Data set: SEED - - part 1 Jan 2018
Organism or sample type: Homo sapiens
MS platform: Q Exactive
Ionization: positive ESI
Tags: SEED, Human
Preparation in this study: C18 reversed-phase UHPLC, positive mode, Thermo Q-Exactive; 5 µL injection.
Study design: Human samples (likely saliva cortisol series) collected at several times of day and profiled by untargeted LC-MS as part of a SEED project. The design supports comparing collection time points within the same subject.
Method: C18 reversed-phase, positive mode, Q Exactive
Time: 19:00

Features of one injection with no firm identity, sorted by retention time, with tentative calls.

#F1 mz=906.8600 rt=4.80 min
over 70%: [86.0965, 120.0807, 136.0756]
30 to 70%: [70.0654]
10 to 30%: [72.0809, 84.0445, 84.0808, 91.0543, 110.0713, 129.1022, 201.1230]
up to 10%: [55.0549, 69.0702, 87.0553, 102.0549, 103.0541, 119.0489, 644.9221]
Small ions: 136.0756 C8H10NO+, 129.1022 C6H13N2O+, 120.0807 C8H10N+, 110.0713 C5H8N3+, 102.0549 C4H8NO2+, 91.0543 C7H7+, 87.0553 C3H7N2O+, 86.0965 C5H12N+, 84.0808 C5H10N+, 84.0445 C4H6NO+, 72.0809 C4H10N+, 70.0654 C4H8N+, 55.0549 C4H7+. Often a marker: 136.0756 (tyrosine immonium), 120.0807 (phenylalanine immonium), 110.0713 (histidine immonium); isomers are possible. Formula: undetermined. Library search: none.

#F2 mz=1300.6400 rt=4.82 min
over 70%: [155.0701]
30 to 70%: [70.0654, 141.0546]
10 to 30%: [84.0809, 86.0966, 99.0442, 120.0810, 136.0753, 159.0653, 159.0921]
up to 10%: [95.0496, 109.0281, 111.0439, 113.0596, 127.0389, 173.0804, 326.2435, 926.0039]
Small ions: 159.0921 C10H11N2+, 159.0653 C7H11O4+, 155.0701 C8H11O3+, 141.0546 C7H9O3+, 127.0389 C6H7O3+, 120.0810 C8H10N+, 113.0596 C6H9O2+, 111.0439 C6H7O2+, 99.0442 C5H7O2+, 95.0496 C6H7O+, 86.0966 C5H12N+, 84.0809 C5H10N+, 70.0654 C4H8N+. Often a marker: 86.0966 (leucine or isoleucine immonium), 70.0654 (proline immonium); isomers are possible. Formula: undetermined. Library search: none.

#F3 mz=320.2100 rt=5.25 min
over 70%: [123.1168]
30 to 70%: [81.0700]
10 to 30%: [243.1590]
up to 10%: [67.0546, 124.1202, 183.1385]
Small ions: 123.1168 C9H15+, 81.0700 C6H9+, 67.0546 C5H7+. Formula: undetermined. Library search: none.

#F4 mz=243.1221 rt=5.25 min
over 70%: [59.0495 [C3H7O+], 243.1224 [precursor]]
30 to 70%: [81.0700 [C6H9+], 123.1166 [C9H15+]]
10 to 30%: [57.0704 [C4H9+], 71.0857 [C5H11+], 103.0753 [C5H11O2+], 109.0284 [C6H5O2+], 141.0545 [C7H9O3+], 185.0806 [C9H13O4+]]
up to 10%: [95.0486 [C6H7O+], 95.0855 [C7H11+], 125.0590 [C7H9O2+], 127.0390 [C6H7O3+], 130.1586, 131.1623, 131.9739, 177.9798]
Best ion formula, uncertain: C12H19O5+. Estimated probability 0.65.

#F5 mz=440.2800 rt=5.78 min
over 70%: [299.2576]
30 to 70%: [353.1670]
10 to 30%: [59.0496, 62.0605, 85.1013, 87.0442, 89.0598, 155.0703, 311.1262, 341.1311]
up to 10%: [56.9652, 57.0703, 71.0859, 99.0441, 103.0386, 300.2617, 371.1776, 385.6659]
Small ions: 155.0703 C8H11O3+, 103.0386 C4H7O3+, 99.0441 C5H7O2+, 89.0598 C4H9O2+, 87.0442 C4H7O2+, 85.1013 C6H13+, 71.0859 C5H11+, 62.0605 C2H8NO+, 59.0496 C3H7O+, 57.0703 C4H9+. Often a marker: 89.0598 (polyethylene glycol unit); isomers are possible. Formula: undetermined. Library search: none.

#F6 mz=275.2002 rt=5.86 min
over 70%: [179.1427 [C12H19O+]]
30 to 70%: [135.0803 [C9H11O+]]
10 to 30%: [84.9597, 88.0756, 109.1003 [C8H13+], 123.0800 [C8H11O+], 205.1594 [C14H21O+], 210.9506, 261.0598, 275.1995 [precursor]]
Best ion formula, uncertain: C18H27O2+. Estimated probability 0.51.

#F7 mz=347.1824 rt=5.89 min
over 70%: [347.1830 [precursor]]
10 to 30%: [95.0855 [C7H11+]]
up to 10%: [69.9300, 70.0163, 80.9481, 81.0700 [C6H9+], 109.1011 [C8H13+], 126.0291, 151.1480 [C11H19+], 211.1700 [C13H23O2+], 291.1204 [C14H20NaO5+]]
Ion C18H28NaO5+, likely [M+Na]+ of C18H28O5; structure open. Another ion of the same compound would help confirm this. Estimated probability 0.78.

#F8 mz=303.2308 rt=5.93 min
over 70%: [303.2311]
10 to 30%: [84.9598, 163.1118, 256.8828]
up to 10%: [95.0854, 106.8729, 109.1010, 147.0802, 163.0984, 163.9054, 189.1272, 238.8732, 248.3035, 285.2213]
Best ion formula, uncertain: C20H31O2+.
